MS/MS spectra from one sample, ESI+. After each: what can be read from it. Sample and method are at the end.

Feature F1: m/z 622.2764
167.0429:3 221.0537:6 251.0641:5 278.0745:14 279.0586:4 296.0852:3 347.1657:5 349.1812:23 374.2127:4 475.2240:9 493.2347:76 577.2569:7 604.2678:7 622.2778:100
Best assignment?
Likely formula C28H45N3O9S ([M+Na]+, ion C28H45N3NaO9S+). Confidence 0.86. Retention time: 3.9 min.
Fragment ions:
  m/z 167.0429 C5H8N2NaO3+
  m/z 221.0537 C8H10N2NaO4+
  m/z 347.1657 C18H28NaO3S+
  m/z 349.1812 C18H30NaO3S+
  m/z 493.2347 C23H38N2NaO6S+
  m/z 577.2569 C27H42N2NaO8S+ (loss of CH3NO)
  m/z 604.2678 C28H43N3NaO8S+ (loss of H2O)
  m/z 622.2778 C28H45N3NaO9S+ (precursor)

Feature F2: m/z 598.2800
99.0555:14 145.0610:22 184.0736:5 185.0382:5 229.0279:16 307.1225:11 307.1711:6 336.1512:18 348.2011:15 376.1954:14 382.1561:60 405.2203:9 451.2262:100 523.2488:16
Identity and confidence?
Mass differences fit C2H5NO2 to 523.2488. Low-mass fragments fit 145.0610 C5H9N2O3+, 99.0555 C4H7N2O+. No formula scored well. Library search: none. Retention time: 3.8 min.

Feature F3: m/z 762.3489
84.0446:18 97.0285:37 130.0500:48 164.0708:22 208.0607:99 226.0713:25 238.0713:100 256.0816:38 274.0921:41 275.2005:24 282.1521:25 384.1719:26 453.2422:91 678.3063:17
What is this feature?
Low-mass fragments fit 130.0500 C5H8NO3+, 97.0285 C5H5O2+, 84.0446 C4H6NO+. Often a marker: 84.0446 (glutamate or glutamine fragment); isomers are possible. No formula scored well. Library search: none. Retention time: 3.8 min.

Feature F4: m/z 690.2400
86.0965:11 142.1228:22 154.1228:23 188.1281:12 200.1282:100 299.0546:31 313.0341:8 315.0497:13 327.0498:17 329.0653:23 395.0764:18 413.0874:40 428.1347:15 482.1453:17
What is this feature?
Tentative formulas, best first: C33H40NO15+, score 0.69. Assuming C33H40NO15+: peaks explained: 482.1453 C25H24NO9+, 428.1347 C22H22NO8+, 413.0874 C21H17O9+, 395.0764 C21H15O8+, 329.0653 C17H13O7+, 327.0498 C17H11O7+, 315.0497 C16H11O7+, 313.0341 C16H9O7+, 299.0546 C16H11O6+, 200.1282 C10H18NO3+, 188.1281 C9H18NO3+, 154.1228 C9H16NO+. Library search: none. Retention time: 3.6 min.

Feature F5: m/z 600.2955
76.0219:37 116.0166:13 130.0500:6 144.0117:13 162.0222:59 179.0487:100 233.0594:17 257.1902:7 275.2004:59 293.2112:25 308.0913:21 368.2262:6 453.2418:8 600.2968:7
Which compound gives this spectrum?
Ion formula probably C28H46N3O9S+. Class: Carboxylic acids and derivatives. Confidence 0.86. Retention time: 3.8 min.
Fragment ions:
  m/z 76.0219 C2H6NS+
  m/z 116.0166 C4H6NOS+
  m/z 130.0500 C5H8NO3+
  m/z 144.0117 C5H6NO2S+
  m/z 162.0222 C5H8NO3S+
  m/z 257.1902 C18H25O+
  m/z 275.2004 C18H27O2+
  m/z 293.2112 C18H29O3+
  m/z 453.2418 C23H37N2O5S+
  m/z 600.2968 C28H46N3O9S+ (precursor)

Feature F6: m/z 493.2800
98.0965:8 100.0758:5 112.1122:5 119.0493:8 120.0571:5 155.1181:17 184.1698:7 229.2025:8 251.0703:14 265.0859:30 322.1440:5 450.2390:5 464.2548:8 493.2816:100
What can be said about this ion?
Tentatively O=C1C2c3cc(ccc3OC2c2ccc(O)cc2)C2CC(O)=NCCCN1CCCCNCCCN2 or a related isomer (C28H36N4O4, [M+H]+). Class: 2-arylbenzofuran flavonoids. Confidence 0.52. Retention time: 3.7 min.
Ranked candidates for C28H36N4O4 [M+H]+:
  O=C1C2c3cc(ccc3OC2c2ccc(O)cc2)C2CC(O)=NCCCN1CCCCNCCCN2: 0.35
  O=C1CC2NCCCNCCCCN(CCCN1)C(=O)C=Cc1ccc(O)c(c1)Oc1ccc2cc1: 0.12
  O=C1CC2NCCCNCCCCN(CCCN1)C(=O)C1c3c(cccc32)OC1c1ccc(O)cc1: 0.11
  O=C1CC2NCCCCNCCCN(CCCN1)C(=O)C1c3cc2ccc3OC1c1ccc(O)cc1: 0.06
  none of these: 0.36
Fragment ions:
  m/z 98.0965 C6H12N+
  m/z 100.0758 C5H10NO+
  m/z 112.1122 C7H14N+
  m/z 119.0493 C8H7O+
  m/z 120.0571 C8H8O+•
  m/z 155.1181 C8H15N2O+
  m/z 184.1698 C11H22NO+
  m/z 229.2025 C11H25N4O+
  m/z 251.0703 C16H11O3+
  m/z 265.0859 C17H13O3+
  m/z 322.1440 C20H20NO3+
  m/z 450.2390 C26H32N3O4+ (loss of C2H5N)
  m/z 464.2548 C27H34N3O4+ (loss of CH3N)
  m/z 493.2816 C28H37N4O4+ (precursor)

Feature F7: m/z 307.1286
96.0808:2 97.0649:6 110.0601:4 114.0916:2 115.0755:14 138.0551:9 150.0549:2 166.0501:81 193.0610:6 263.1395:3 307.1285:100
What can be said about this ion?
Tentative formulas, best first: C15H19N2O5+, score 0.89. Top candidate: [M+H]+ of C15H18N2O5. Assuming C15H19N2O5+: assigned ions: 193.0610 C9H9N2O3+, 166.0501 C8H8NO3+, 138.0551 C7H8NO2+, 115.0755 C6H11O2+, 110.0601 C6H8NO+, 97.0649 C6H9O+. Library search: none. Retention time: 4.0 min.

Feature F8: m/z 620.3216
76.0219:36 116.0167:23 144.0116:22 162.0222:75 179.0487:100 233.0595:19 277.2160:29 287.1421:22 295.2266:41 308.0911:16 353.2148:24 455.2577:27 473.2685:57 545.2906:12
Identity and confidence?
Likely formula C28H49N3O10S ([M+H]+, ion C28H50N3O10S+). Class: Carboxylic acids and derivatives. Confidence 0.83. Retention time: 3.7 min.
Ranked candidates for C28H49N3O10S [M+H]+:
  CCCCCC(O)C(CC(=O)CCCCCCCCC(=O)O)SCC(NC(=O)CCC(N)C(=O)O)C(=O)NCC(=O)O (in silico): 0.11
  CCCCCCC(=O)CC(SCC(NC(=O)CCC(N)C(=O)O)C(=O)NCC(=O)O)C(O)CCCCCCCC(=O)O (in silico): 0.03
  none of these: 0.86
Fragment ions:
  m/z 76.0219 C2H6NS+
  m/z 116.0167 C4H6NOS+
  m/z 144.0116 C5H6NO2S+
  m/z 162.0222 C5H8NO3S+
  m/z 277.2160 C18H29O2+
  m/z 295.2266 C18H31O3+
  m/z 353.2148 C20H33O3S+
  m/z 455.2577 C23H39N2O5S+
  m/z 473.2685 C23H41N2O6S+
  m/z 545.2906 C26H45N2O8S+ (loss of C2H5NO2)

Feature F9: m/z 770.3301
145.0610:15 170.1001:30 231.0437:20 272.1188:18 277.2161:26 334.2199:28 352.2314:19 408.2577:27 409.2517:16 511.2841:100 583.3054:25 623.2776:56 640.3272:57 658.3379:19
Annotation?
Low-mass fragments fit 145.0610 C5H9N2O3+. No formula scored well. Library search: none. Retention time: 3.7 min.

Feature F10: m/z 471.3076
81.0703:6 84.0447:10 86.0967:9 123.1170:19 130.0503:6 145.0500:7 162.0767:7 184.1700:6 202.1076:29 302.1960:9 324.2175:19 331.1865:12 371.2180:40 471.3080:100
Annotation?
Ion formula probably C24H43N2O7+. Confidence 0.78. Retention time: 3.7 min.
Fragment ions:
  m/z 81.0703 C6H9+
  m/z 84.0447 C4H6NO+
  m/z 86.0967 C5H12N+
  m/z 123.1170 C9H15+
  m/z 130.0503 C5H8NO3+
  m/z 145.0500 C6H9O4+
  m/z 162.0767 C6H12NO4+
  m/z 184.1700 C11H22NO+
  m/z 202.1076 C9H16NO4+
  m/z 302.1960 C15H28NO5+
  m/z 324.2175 C18H30NO4+
  m/z 331.1865 C15H27N2O6+
  m/z 371.2180 C18H31N2O6+
  m/z 471.3080 C24H43N2O7+ (precursor)

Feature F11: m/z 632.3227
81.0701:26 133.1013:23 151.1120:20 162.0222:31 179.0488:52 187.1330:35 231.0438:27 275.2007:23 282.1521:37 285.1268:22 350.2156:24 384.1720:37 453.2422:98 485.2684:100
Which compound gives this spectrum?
Likely formula C29H49N3O10S ([M+H]+, ion C29H50N3O10S+). A better scan would help confirm this. Confidence 0.71. Retention time: 3.8 min.
Fragment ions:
  m/z 81.0701 C6H9+
  m/z 133.1013 C10H13+
  m/z 151.1120 C10H15O+
  m/z 162.0222 C5H8NO3S+
  m/z 187.1330 C10H19O3+
  m/z 275.2007 C18H27O2+
  m/z 282.1521 C15H24NO2S+
  m/z 350.2156 C20H32NO2S+
  m/z 384.1720 C18H28N2O5S+•
  m/z 485.2684 C24H41N2O6S+

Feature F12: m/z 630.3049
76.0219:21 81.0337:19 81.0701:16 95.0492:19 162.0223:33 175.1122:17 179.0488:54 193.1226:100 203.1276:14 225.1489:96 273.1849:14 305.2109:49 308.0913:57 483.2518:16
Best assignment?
Ion formula probably C29H48N3O10S+. Class: Carboxylic acids and derivatives. Confidence 0.81. Retention time: 3.7 min.
Fragment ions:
  m/z 76.0219 C2H6NS+
  m/z 81.0337 C5H5O+
  m/z 81.0701 C6H9+
  m/z 95.0492 C6H7O+
  m/z 162.0223 C5H8NO3S+
  m/z 175.1122 C12H15O+
  m/z 193.1226 C12H17O2+
  m/z 203.1276 C10H19O4+
  m/z 225.1489 C13H21O3+
  m/z 273.1849 C18H25O2+
  m/z 305.2109 C19H29O3+
  m/z 483.2518 C24H39N2O6S+

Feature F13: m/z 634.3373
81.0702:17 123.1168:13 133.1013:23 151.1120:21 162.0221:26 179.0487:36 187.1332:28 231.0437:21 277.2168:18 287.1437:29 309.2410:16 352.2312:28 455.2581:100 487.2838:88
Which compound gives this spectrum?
Likely formula C29H51N3O10S ([M+H]+, ion C29H52N3O10S+). A better scan would help confirm this. Confidence 0.70. Retention time: 4.0 min.
Fragment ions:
  m/z 81.0702 C6H9+
  m/z 123.1168 C9H15+
  m/z 133.1013 C10H13+
  m/z 151.1120 C10H15O+
  m/z 162.0221 C5H8NO3S+
  m/z 187.1332 C10H19O3+
  m/z 277.2168 C18H29O2+
  m/z 352.2312 C20H34NO2S+
  m/z 487.2838 C24H43N2O6S+

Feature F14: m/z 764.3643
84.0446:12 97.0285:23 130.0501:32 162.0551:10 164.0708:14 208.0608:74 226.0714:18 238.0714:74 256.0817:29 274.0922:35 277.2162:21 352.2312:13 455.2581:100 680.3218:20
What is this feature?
Low-mass fragments fit 130.0501 C5H8NO3+, 97.0285 C5H5O2+, 84.0446 C4H6NO+. No formula scored well. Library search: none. Retention time: 4.0 min.

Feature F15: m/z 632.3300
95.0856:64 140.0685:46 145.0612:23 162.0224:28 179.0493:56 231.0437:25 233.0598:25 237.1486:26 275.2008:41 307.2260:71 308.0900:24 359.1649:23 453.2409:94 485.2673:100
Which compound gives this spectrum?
Low-mass fragments fit 95.0856 C7H11+. No formula scored well. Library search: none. Retention time: 3.9 min.

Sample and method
Organism or sample type: Zea mays, Bacillus subtilis
Acquired on: Q-Exactive
Preparation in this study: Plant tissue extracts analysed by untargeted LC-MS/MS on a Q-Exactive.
Sample metadata: material: sprout; time: time point T4
Title: Corn Time Laps II
MassIVE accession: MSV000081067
